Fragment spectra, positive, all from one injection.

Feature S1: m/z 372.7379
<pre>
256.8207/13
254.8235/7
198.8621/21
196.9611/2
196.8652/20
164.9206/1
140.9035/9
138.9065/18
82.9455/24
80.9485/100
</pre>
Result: Likely inorganic or metal-containing ion. RT 0.7 min.

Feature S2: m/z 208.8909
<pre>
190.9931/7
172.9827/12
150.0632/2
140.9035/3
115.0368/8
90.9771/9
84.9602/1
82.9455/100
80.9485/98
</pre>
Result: Likely inorganic or metal-containing ion. RT 0.7 min.

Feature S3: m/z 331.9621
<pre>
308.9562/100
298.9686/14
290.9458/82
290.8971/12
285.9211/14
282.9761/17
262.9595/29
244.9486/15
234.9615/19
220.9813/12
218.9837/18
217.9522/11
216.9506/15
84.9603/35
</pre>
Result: Likely inorganic or metal-containing ion. RT 0.6 min.

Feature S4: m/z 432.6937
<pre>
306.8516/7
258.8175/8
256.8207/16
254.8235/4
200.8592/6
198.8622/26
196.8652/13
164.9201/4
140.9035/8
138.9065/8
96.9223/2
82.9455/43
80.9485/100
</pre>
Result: Likely inorganic or metal-containing ion. RT 0.7 min.

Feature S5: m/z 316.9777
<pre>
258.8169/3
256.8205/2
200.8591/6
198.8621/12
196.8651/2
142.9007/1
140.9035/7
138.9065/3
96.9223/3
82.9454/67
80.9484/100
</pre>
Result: Likely inorganic or metal-containing ion. RT 0.6 min.

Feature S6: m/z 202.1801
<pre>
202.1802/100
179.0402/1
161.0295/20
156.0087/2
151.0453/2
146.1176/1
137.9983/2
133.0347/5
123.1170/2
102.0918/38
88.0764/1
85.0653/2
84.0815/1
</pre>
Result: Tentatively 4-Hydroxy-1-(2-hydroxyethyl)-2,2,6,6-tetramethylpiperidine, CC1(C)CC(O)CC(C)(C)N1CCO (C11H23NO2, [M+H]+). RT 0.7 min.
Fragment ions: 202.1802: C11H24NO2+ precursor; 123.1170: C9H15+ (C2H9NO2 lost); 102.0918: C5H12NO+ (C6H12O lost); 85.0653: C5H9O+ (C6H15NO lost)
Chance of each structure for C11H23NO2 [M+H]+: 4-Hydroxy-1-(2-hydroxyethyl)-2,2,6,6-tetramethylpiperidine, CC1(C)CC(O)CC(C)(C)N1CCO 0.65; 1-(2-hydroxyethyl)-2,2,5,6-tetramethylpiperidin-4-ol, CC1C(O)CC(C)(C)N(CCO)C1C 0.03; other 0.32

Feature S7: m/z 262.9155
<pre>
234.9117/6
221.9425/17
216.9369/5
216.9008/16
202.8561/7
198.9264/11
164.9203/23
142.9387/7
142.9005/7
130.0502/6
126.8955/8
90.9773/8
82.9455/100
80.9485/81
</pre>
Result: Likely inorganic or metal-containing ion. RT 0.7 min.

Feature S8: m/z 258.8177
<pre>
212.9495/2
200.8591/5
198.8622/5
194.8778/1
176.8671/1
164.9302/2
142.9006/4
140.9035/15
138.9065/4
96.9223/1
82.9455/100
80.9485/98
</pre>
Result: Likely inorganic or metal-containing ion. RT 0.7 min.

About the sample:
Organism or sample type: Pseudo-nitzschia cuspidata
Instrument: Q Exactive
Material: cell extract
Method: Q Exactive, positive mode, top5 DDA
Extract: 20% methanol
Dataset: Pseudonitzschia Cell Extracts 191228
Keywords: Pseudo-Nitzschia, Metabolomics, GNPS
